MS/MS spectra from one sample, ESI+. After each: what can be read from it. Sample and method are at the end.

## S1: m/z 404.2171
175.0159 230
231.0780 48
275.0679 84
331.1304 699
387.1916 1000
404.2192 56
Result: Reads as metal adduct ion. Estimated probability 0.57. Elutes at 45 s.

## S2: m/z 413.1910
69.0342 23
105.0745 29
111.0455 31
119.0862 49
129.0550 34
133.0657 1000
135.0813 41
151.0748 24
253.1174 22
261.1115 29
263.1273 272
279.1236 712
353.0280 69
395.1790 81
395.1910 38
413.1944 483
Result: Ion C24H29O6+, likely [M+H]+ of C24H28O6; structure open. Estimated probability 0.89. Elutes at 48 s.
Peaks: 413.1944 = C24H29O6+ precursor; 279.1236 = C15H19O5+; 263.1273 = C15H19O4+; 135.0813 = C9H11O+; 133.0657 = C9H9O+; 119.0862 = C9H11+

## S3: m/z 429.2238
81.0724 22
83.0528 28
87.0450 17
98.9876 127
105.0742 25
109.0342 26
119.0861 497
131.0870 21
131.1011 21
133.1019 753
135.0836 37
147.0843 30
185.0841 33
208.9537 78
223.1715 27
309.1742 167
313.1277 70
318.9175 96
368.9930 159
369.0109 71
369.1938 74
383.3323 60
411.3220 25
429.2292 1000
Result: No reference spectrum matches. No confident formula. Low-mass fragments fit 133.1019 C10H13+, 119.0861 C9H11+. Elutes at 48 s.

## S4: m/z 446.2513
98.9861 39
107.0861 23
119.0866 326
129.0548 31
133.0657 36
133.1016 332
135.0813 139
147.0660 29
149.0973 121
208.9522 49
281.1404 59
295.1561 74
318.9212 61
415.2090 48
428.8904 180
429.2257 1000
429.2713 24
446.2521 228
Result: Ion formula probably C25H36NO6+. A better scan would help confirm this. Estimated probability 0.81. Elutes at 49 s.
Chance of each structure for C25H32O6 [M+NH4]+: Cc1ccc(C2OC(C(O)CO)C3OC(c4ccc(C)c(C)c4)OC(C)C3O2)cc1C 0.10; Cc1ccc(C2OC3COC(c4ccc(C(C)C)cc4)OC3C(C(O)CO)O2)cc1C 0.07; Cc1ccc(C2OCC3OC(c4ccc(C(C)C)cc4)OC(C(O)CO)C3O2)cc1C 0.04; none of these 0.79
Peaks: 446.2521 = C25H36NO6+ precursor; 429.2257 = C25H33O6+ loss of NH3; 415.2090 = C24H31O6+ loss of CH5N; 135.0813 = C9H11O+; 133.1016 = C10H13+; 119.0866 = C9H11+

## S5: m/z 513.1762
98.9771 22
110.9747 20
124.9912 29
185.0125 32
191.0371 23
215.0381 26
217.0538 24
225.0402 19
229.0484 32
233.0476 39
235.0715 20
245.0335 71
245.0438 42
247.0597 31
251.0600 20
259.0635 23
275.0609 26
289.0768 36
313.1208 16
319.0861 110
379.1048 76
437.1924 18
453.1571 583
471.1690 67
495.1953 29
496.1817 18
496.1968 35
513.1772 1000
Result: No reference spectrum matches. No confident formula. Neutral losses: C2H2O to 471.1690, C2H4O2 to 453.1571. Elutes at 49 s.

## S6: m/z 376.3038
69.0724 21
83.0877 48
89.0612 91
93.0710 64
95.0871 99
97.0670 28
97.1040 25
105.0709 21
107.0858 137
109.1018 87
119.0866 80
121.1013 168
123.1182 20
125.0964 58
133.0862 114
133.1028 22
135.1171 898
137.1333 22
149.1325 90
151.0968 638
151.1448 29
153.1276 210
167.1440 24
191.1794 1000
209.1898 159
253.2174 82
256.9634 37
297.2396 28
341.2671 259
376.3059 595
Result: Ion formula probably C20H42NO5+. Estimated probability 0.75. Elutes at 50 s.
Peaks: 376.3059 = C20H42NO5+ precursor; 341.2671 = C20H37O4+ loss of H2O + NH3; 191.1794 = C14H23+; 153.1276 = C10H17O+; 151.0968 = C6H15O4+; 149.1325 = C11H17+; 135.1171 = C10H15+; 125.0964 = C8H13O+; 121.1013 = C9H13+; 119.0866 = C9H11+; 109.1018 = C8H13+; 107.0858 = C8H11+

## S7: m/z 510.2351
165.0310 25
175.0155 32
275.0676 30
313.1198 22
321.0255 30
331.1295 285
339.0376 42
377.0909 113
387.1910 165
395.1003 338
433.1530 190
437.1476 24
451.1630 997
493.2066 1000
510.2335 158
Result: Ion formula probably C22H42NO8P2+. A better scan would help confirm this. Elutes at 51 s.

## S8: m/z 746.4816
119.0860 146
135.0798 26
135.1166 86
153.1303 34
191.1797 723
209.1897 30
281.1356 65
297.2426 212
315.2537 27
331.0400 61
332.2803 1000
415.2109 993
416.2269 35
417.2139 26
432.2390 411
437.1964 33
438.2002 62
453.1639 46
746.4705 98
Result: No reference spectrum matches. No confident formula. Low-mass fragments fit 135.1166 C10H15+, 119.0860 C9H11+. Elutes at 51 s.

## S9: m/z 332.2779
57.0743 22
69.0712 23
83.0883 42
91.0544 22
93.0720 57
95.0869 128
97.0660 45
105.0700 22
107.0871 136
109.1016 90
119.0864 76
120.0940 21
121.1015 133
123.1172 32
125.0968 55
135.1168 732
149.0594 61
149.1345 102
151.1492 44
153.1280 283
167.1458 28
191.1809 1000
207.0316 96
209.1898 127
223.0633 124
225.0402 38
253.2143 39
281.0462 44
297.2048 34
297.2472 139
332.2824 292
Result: The ion is C18H38NO4+. A better scan would help confirm this. Much of the strong signal is not assigned to this ion. Elutes at 52 s.

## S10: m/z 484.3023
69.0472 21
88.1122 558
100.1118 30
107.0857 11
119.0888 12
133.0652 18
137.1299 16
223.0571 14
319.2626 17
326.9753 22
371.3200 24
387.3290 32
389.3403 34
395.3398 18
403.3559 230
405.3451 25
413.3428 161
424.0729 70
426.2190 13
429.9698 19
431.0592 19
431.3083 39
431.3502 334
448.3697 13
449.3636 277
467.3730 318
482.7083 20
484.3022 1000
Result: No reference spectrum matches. No confident formula. Low-mass fragments fit 100.1118 C6H14N+, 88.1122 C5H14N+. Elutes at 56 s.

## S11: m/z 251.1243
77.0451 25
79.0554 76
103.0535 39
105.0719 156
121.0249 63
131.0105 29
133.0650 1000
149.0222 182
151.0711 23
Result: Ion C14H19O4+, likely [M+H]+ of C14H18O4; structure open. Class: Benzene and substituted derivatives. Estimated probability 0.81. Elutes at 57 s.
Peaks: 149.0222 = C8H5O3+; 133.0650 = C9H9O+

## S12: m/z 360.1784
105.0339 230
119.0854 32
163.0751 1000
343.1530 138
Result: [M+NH4]+ of C20H22O5; a weak lead is Di(propylene glycol) dibenzoate, CC(COCC(C)OC(=O)c1ccccc1)OC(=O)c1ccccc1 or something close to it. Estimated probability 0.58. Elutes at 58 s.
Chance of each structure for C20H22O5 [M+NH4]+: Di(propylene glycol) dibenzoate, CC(COCC(C)OC(=O)c1ccccc1)OC(=O)c1ccccc1 0.40; 3-(3-benzoyloxypropoxy)propyl benzoate, O=C(OCCCOCCCOC(=O)c1ccccc1)c1ccccc1 0.08; 2-(2-benzoyloxypropoxy)propyl benzoate, CC(COC(=O)c1ccccc1)OCC(C)OC(=O)c1ccccc1 0.04; 2-(1-benzoyloxypropan-2-yloxy)propyl benzoate, CC(COC(=O)c1ccccc1)OC(C)COC(=O)c1ccccc1 0.03; none of these 0.45
Peaks: 343.1530 = C20H23O5+ loss of NH3; 163.0751 = C10H11O2+; 105.0339 = C7H5O+

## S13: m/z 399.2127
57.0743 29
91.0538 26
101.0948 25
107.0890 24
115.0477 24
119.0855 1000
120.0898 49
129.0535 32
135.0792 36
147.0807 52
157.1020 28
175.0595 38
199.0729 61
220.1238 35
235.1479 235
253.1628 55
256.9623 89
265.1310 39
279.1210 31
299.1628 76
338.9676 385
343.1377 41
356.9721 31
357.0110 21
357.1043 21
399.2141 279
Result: Ion formula probably C24H31O5+. Estimated probability 0.65. Elutes at 58 s.
Peaks: 399.2141 = C24H31O5+ precursor; 299.1628 = C19H23O3+; 235.1479 = C18H19+; 147.0807 = C10H11O+; 119.0855 = C9H11+

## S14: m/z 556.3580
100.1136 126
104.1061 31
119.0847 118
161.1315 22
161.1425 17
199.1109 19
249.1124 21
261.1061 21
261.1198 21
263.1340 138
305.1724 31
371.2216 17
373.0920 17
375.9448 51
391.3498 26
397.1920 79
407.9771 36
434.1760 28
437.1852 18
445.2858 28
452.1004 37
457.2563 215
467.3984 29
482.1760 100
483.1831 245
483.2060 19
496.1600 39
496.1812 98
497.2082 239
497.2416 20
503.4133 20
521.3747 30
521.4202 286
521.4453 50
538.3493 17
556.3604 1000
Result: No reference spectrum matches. No confident formula. Low-mass fragments fit 104.1061 C5H14NO+. Elutes at 59 s.

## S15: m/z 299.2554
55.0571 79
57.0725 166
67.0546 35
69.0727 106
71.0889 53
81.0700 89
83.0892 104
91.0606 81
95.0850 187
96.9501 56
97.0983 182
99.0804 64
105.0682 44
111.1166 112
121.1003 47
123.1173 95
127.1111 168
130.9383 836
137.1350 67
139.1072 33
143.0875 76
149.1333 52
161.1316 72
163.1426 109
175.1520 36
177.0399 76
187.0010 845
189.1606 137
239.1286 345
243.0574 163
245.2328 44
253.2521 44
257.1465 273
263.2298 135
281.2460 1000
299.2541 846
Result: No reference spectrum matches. No confident formula. Neutral losses: H2O to 281.2460. Low-mass fragments fit 95.0850 C7H11+, 81.0700 C6H9+. Elutes at 60 s.

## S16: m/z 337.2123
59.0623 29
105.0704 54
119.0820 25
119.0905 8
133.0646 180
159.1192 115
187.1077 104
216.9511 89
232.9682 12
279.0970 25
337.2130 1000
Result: Ion formula probably C18H34KO3+. Another ion of the same compound would help confirm this. Elutes at 60 s.

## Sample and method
Source: Homo sapiens
Sample metadata: material: plasma; clinical group: metabolic syndrome; time: visit 4
Study: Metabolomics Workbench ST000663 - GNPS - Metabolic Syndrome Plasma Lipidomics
